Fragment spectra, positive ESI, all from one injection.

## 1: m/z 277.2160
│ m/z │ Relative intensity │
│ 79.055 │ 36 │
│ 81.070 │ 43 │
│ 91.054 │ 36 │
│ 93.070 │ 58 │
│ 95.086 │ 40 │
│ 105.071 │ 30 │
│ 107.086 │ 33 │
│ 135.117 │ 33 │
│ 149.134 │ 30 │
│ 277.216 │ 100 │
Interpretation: Ion formula C18H29O2+; adduct and structure open. It comes off at 261 s.

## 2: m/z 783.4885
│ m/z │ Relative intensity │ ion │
│ 85.029 │ 52 │ C4H5O2+ │
│ 97.029 │ 12 │ C5H5O2+ │
│ 103.039 │ 64 │ C4H7O3+ │
│ 127.039 │ 100 │ C6H7O3+ │
│ 145.050 │ 61 │ C6H9O4+ │
│ 163.060 │ 51 │ C6H11O5+ │
│ 184.073 │ 24 │ C9H12O4+• │
│ 187.060 │ 14 │ C8H11O5+ │
│ 271.081 │ 11 │ C12H15O7+ │
│ 307.102 │ 17 │ C12H19O9+ │
Interpretation: Tentative composition C42H71O13+. This ion alone may not settle the call. Estimated probability 0.85. It comes off at 262 s.

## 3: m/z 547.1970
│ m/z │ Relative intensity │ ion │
│ 119.049 │ 11 │ C8H7O+ │
│ 147.044 │ 100 │ C9H7O2+ │
│ 148.047 │ 10 │  │
│ 167.070 │ 8 │ C9H11O3+ │
│ 229.086 │ 6 │ C14H13O3+ │
│ 231.101 │ 6 │ C14H15O3+ │
│ 351.123 │ 7 │ C21H19O5+ loss of C10H12O4 │
│ 368.125 │ 6 │  │
│ 383.149 │ 34 │ C22H23O6+ loss of C9H8O3 │
│ 384.152 │ 10 │  │
Interpretation: Ion C31H31O9+, likely [M+H]+ of C31H30O9; structure open. Estimated probability 0.75. It comes off at 263 s.

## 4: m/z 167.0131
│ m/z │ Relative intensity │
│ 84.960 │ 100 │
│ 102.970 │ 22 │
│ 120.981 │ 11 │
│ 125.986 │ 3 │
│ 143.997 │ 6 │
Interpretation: Likely inorganic or metal-containing ion. Estimated probability 0.80. It comes off at 263 s.

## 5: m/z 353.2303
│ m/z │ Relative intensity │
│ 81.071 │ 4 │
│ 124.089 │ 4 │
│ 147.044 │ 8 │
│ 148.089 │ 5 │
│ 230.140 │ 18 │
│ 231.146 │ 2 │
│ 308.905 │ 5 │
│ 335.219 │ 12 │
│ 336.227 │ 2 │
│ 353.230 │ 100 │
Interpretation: Tentative composition C18H34NaO5+. It comes off at 267 s.

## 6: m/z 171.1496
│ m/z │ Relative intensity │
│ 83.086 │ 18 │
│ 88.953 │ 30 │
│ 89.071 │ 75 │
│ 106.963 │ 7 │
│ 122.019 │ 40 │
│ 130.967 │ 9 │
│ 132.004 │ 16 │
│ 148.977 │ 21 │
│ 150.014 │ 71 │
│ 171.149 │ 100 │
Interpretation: Tentative composition C9H19N2O+. The call may need more than this one scan. It comes off at 267 s.

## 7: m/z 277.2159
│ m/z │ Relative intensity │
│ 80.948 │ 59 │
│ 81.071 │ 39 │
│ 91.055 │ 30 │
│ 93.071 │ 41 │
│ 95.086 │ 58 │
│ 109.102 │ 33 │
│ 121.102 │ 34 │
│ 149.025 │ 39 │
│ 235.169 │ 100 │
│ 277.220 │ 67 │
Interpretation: Mass differences fit C3H6 to 235.169. Low-mass fragments fit 95.086 C7H11+, 93.071 C7H9+, 91.055 C7H7+, 81.071 C6H9+. Formula: undetermined. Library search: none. It comes off at 268 s.

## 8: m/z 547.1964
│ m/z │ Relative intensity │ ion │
│ 119.050 │ 9 │  │
│ 140.070 │ 3 │  │
│ 147.044 │ 100 │ C9H7O2+ │
│ 148.049 │ 7 │  │
│ 167.072 │ 9 │  │
│ 177.056 │ 8 │  │
│ 231.105 │ 9 │  │
│ 351.126 │ 4 │  │
│ 383.149 │ 33 │ C22H23O6+ loss of C9H8O3 │
│ 384.158 │ 12 │ C22H24O6+• │
Interpretation: Tentative composition C31H31O9+. This scan alone may not settle the call. Estimated probability 0.75. It comes off at 268 s.

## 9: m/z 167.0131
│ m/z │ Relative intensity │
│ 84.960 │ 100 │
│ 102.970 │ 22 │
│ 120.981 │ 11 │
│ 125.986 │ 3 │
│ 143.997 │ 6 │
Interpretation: Likely inorganic or metal-containing ion. Estimated probability 0.80. It comes off at 270 s.

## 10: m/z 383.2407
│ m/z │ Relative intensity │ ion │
│ 81.071 │ 20 │ C6H9+ │
│ 109.102 │ 32 │  │
│ 123.118 │ 9 │ C9H15+ │
│ 177.057 │ 10 │  │
│ 223.131 │ 86 │ C11H20NaO3+ loss of C8H16O3 │
│ 224.137 │ 11 │  │
│ 295.152 │ 100 │ C14H24NaO5+ loss of C5H12O │
│ 335.219 │ 47 │ C18H32NaO4+ loss of CH4O2 │
│ 336.228 │ 21 │  │
│ 383.241 │ 70 │ C19H36NaO6+ precursor │
Interpretation: Ion C19H36NaO6+, likely [M+Na]+ of C19H36O6; structure open. This ion alone may not settle the call. Estimated probability 0.77. It comes off at 270 s.

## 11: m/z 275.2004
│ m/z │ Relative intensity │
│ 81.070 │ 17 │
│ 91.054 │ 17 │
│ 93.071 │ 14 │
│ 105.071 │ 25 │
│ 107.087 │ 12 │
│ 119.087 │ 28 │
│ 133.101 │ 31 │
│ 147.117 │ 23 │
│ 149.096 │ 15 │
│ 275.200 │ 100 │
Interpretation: Ion formula C18H27O2+; adduct and structure open. This scan alone may not settle the call. It comes off at 272 s.

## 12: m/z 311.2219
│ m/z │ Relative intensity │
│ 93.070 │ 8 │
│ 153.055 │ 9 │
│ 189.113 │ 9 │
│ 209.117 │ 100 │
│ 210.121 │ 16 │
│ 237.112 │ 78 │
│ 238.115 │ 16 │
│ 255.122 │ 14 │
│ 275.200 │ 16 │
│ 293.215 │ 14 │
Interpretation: Ion formula C18H31O4+; adduct and structure open. It comes off at 272 s.

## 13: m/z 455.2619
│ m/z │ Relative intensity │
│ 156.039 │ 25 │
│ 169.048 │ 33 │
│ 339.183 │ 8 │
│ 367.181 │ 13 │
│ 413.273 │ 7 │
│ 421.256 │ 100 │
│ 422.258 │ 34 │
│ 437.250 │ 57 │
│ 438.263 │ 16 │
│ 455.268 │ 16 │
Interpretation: Tentative composition C22H40NaO8+. It comes off at 272 s.

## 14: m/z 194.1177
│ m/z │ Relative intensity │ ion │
│ 107.049 │ 5 │ C7H7O+ loss of C4H9NO │
│ 113.964 │ 12 │  │
│ 131.974 │ 6 │  │
│ 135.044 │ 52 │ C8H7O2+ loss of C3H9N │
│ 136.047 │ 6 │  │
│ 140.071 │ 3 │ C7H10NO2+ loss of C4H6 │
│ 150.055 │ 28 │ C8H8NO2+ loss of C3H8 │
│ 161.060 │ 3 │  │
│ 178.050 │ 36 │  │
│ 194.118 │ 100 │ C11H16NO2+ precursor │
Interpretation: Ion C11H16NO2+, likely [M+H]+ of C11H15NO2; structure open. Estimated probability 0.73. It comes off at 273 s.

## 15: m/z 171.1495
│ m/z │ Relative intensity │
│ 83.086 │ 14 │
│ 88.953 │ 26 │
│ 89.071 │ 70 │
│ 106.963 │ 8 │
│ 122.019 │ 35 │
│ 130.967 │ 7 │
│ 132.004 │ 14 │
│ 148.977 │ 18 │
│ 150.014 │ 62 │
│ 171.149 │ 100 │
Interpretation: Tentative composition C9H19N2O+. The call may need more than this one scan. It comes off at 273 s.

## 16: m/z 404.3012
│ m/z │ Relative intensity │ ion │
│ 81.070 │ 61 │ C6H9+ │
│ 93.070 │ 54 │ C7H9+ │
│ 95.086 │ 39 │ C7H11+ │
│ 109.101 │ 68 │ C8H13+ │
│ 149.133 │ 36 │ C11H17+ │
│ 173.117 │ 44 │ C9H17O3+ │
│ 229.143 │ 100 │ C12H21O4+ loss of C9H21NO2 │
│ 269.174 │ 74 │  │
│ 277.216 │ 33 │ C18H29O2+ loss of C3H13NO4 │
│ 351.254 │ 35 │ C21H35O4+ loss of 2 H2O + NH3 │
Interpretation: Ion C21H42NO6+, likely [M+NH4]+ of C21H38O6; structure open. This scan alone may not settle the call. Estimated probability 0.91. It comes off at 273 s.

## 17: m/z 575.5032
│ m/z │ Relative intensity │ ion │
│ 81.070 │ 66 │ C6H9+ │
│ 83.086 │ 27 │ C6H11+ │
│ 85.102 │ 24 │ C6H13+ │
│ 93.071 │ 29 │ C7H9+ │
│ 95.080 │ 13 │  │
│ 95.086 │ 95 │ C7H11+ │
│ 109.102 │ 39 │  │
│ 123.118 │ 19 │ C9H15+ │
│ 177.056 │ 22 │  │
│ 575.503 │ 100 │ C37H67O4+ precursor │
Interpretation: Tentative composition C37H67O4+. The call may need more than this one scan. Estimated probability 0.70. It comes off at 274 s.

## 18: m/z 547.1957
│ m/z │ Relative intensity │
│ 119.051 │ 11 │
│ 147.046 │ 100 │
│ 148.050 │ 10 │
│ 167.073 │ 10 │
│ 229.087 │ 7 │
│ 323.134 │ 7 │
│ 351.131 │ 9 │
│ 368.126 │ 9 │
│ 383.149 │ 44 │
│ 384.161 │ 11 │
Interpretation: Tentative composition C31H31O9+. This scan alone may not settle the call. Much of the strong signal is not assigned to this ion. It comes off at 276 s.

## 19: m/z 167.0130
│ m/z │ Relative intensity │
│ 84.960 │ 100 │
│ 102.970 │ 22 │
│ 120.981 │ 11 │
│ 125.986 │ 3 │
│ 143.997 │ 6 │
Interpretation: Likely inorganic or metal-containing ion. Estimated probability 0.80. It comes off at 276 s.

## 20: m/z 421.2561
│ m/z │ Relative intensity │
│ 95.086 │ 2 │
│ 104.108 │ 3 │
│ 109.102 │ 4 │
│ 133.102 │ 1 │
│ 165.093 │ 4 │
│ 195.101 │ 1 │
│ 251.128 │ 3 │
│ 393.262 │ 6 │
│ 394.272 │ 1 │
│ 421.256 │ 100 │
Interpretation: Mass differences fit CO to 393.262. Low-mass fragments fit 104.108 C5H14NO+, 95.086 C7H11+. Formula: undetermined. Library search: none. It comes off at 277 s.

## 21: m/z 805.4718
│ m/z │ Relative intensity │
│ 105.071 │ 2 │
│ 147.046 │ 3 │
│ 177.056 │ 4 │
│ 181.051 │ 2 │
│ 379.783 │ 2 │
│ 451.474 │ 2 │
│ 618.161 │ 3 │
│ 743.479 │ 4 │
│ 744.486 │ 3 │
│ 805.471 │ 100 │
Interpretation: Tentative composition C42H70NaO13+. This ion alone may not settle the call. It comes off at 278 s.

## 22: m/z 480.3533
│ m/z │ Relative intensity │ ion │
│ 102.055 │ 22 │ C4H8NO2+ │
│ 104.071 │ 12 │ C4H10NO2+ │
│ 206.102 │ 21 │ C8H16NO5+ │
│ 224.113 │ 26 │ C8H18NO6+ │
│ 282.279 │ 28 │ C18H36NO+ loss of C6H14O7 │
│ 300.290 │ 28 │ C18H38NO2+ loss of C6H12O6 │
│ 318.300 │ 100 │ C18H40NO3+ loss of C6H10O5 │
│ 319.303 │ 26 │  │
│ 360.311 │ 17 │ C20H42NO4+ loss of C4H8O4 │
│ 480.353 │ 76 │ C24H50NO8+ precursor │
Interpretation: Tentatively the lipid HexSPB 18:0;O3 (C24H49NO8, [M+H]+). Estimated probability 0.51. It comes off at 278 s.

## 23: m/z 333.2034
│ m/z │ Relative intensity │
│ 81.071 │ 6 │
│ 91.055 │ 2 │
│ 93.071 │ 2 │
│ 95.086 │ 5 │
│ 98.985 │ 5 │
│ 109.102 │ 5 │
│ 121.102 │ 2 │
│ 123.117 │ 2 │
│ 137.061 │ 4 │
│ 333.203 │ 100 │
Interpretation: Tentative composition C18H30NaO4+. This scan alone may not settle the call. It comes off at 278 s.

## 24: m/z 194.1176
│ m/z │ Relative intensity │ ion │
│ 107.049 │ 5 │ C7H7O+ loss of C4H9NO │
│ 113.964 │ 12 │  │
│ 122.060 │ 2 │ C7H8NO+ loss of C4H8O │
│ 131.974 │ 7 │  │
│ 135.044 │ 56 │ C8H7O2+ loss of C3H9N │
│ 136.047 │ 6 │  │
│ 140.071 │ 3 │ C7H10NO2+ loss of C4H6 │
│ 150.055 │ 31 │ C8H8NO2+ loss of C3H8 │
│ 178.050 │ 44 │  │
│ 194.118 │ 100 │ C11H16NO2+ precursor │
Interpretation: Ion C11H16NO2+, likely [M+H]+ of C11H15NO2; structure open. Estimated probability 0.73. It comes off at 279 s.

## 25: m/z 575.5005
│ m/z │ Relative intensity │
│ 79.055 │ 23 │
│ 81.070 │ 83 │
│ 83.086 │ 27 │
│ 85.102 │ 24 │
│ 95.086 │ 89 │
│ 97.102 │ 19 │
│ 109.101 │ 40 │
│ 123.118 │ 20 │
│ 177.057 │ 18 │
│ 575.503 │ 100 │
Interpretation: Low-mass fragments fit 109.101 C8H13+, 97.102 C7H13+, 95.086 C7H11+, 83.086 C6H11+, 81.070 C6H9+, 79.055 C6H7+. Tentative formulas, best first: C32H67N2O6+ (70% of fragment height). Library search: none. It comes off at 281 s.

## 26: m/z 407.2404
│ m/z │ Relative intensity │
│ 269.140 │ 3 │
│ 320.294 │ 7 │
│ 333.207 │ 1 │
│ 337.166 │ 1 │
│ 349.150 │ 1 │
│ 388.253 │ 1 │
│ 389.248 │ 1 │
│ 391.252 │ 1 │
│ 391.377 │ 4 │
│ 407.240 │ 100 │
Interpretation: Tentative composition C21H36NaO6+. This scan alone may not settle the call. It comes off at 283 s.

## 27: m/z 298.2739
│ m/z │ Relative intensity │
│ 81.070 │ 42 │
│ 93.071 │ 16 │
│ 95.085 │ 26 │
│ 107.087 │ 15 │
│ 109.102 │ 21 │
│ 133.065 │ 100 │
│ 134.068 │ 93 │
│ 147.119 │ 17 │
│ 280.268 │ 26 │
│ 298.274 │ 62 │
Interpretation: Ion formula C18H36NO2+; adduct and structure open. It comes off at 283 s.

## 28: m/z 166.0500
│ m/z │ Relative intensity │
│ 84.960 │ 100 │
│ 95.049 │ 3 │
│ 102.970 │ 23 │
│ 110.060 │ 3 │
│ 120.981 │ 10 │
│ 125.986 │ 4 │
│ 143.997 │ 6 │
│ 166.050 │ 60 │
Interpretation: Likely calcium adduct ion: CaC2H12N3O3+. Estimated probability 0.59. It comes off at 284 s.

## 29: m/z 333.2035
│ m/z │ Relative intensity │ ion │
│ 81.071 │ 4 │ C6H9+ │
│ 95.086 │ 4 │ C7H11+ │
│ 107.086 │ 1 │ C8H11+ │
│ 109.102 │ 1 │ C8H13+ │
│ 123.117 │ 1 │ C9H15+ │
│ 167.072 │ 2 │  │
│ 195.101 │ 4 │ C11H15O3+ loss of C7H15NaO │
│ 225.113 │ 2 │ C12H17O4+ loss of C6H13Na │
│ 317.212 │ 3 │  │
│ 333.203 │ 100 │ C18H30NaO4+ precursor │
Interpretation: Tentative composition C18H30NaO4+. Estimated probability 0.61. It comes off at 284 s.

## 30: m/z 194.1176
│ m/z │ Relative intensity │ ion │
│ 107.049 │ 5 │ C7H7O+ loss of C4H9NO │
│ 113.964 │ 11 │  │
│ 131.974 │ 6 │  │
│ 135.044 │ 56 │ C8H7O2+ loss of C3H9N │
│ 136.048 │ 5 │  │
│ 150.055 │ 29 │ C8H8NO2+ loss of C3H8 │
│ 161.060 │ 4 │  │
│ 177.055 │ 3 │  │
│ 178.050 │ 44 │  │
│ 194.118 │ 100 │ C11H16NO2+ precursor │
Interpretation: Ion C11H16NO2+, likely [M+H]+ of C11H15NO2; structure open. Estimated probability 0.72. It comes off at 284 s.

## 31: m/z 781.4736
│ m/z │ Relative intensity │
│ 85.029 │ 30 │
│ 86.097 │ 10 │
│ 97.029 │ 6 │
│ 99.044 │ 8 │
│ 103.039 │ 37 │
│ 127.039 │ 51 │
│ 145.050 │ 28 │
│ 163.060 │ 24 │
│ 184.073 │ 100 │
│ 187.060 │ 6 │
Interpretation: Low-mass fragments fit 103.039 C4H7O3+, 97.029 C5H5O2+, 86.097 C5H12N+, 85.029 C4H5O2+. Formula: undetermined. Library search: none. It comes off at 285 s.

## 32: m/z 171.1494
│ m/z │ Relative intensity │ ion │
│ 83.086 │ 17 │ C6H11+ loss of C3H8N2O │
│ 88.953 │ 19 │  │
│ 89.071 │ 80 │ C3H9N2O+ loss of C6H10 │
│ 109.101 │ 8 │ C8H13+ loss of CH6N2O │
│ 122.019 │ 24 │  │
│ 130.967 │ 6 │  │
│ 132.004 │ 7 │  │
│ 148.977 │ 12 │  │
│ 150.014 │ 40 │  │
│ 171.149 │ 100 │ C9H19N2O+ precursor │
Interpretation: Ion C9H19N2O+, likely [M+H]+ of C9H18N2O; structure open. This scan alone may not settle the call. Estimated probability 0.78. It comes off at 286 s.

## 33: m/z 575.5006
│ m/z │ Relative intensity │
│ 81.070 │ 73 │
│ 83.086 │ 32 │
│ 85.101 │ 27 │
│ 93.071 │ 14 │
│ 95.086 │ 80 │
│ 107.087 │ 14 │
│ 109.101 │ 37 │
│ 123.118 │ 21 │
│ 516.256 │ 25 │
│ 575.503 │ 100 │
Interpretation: Low-mass fragments fit 109.101 C8H13+, 95.086 C7H11+, 93.071 C7H9+, 85.101 C6H13+, 83.086 C6H11+, 81.070 C6H9+. Formula: undetermined. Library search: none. It comes off at 287 s.

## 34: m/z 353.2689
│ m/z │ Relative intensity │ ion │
│ 81.070 │ 34 │ C6H9+ │
│ 93.070 │ 15 │ C7H9+ │
│ 95.086 │ 31 │ C7H11+ │
│ 107.086 │ 15 │ C8H11+ │
│ 109.101 │ 19 │ C8H13+ │
│ 121.101 │ 19 │ C9H13+ │
│ 135.117 │ 17 │ C10H15+ │
│ 147.044 │ 100 │ C9H7O2+ │
│ 243.211 │ 16 │ C18H27+ loss of C3H10O4 │
│ 261.221 │ 49 │ C18H29O+ loss of C3H8O3 │
Interpretation: Ion C21H37O4+, likely [M+H]+ of C21H36O4; structure open. Estimated probability 0.94. It comes off at 287 s.

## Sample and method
Organism: Zea mays with Bacillus subtilis
Instrument: Q-Exactive
Preparation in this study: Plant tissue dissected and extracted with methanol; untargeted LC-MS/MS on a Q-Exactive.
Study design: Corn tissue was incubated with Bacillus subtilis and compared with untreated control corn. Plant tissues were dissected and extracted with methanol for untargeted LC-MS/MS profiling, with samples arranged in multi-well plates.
Material: corn plant tissue
Extract: methanol
Treatment: Bacillus subtilis inoculation
Dataset: Corn-Bacillus Interaction V
Repository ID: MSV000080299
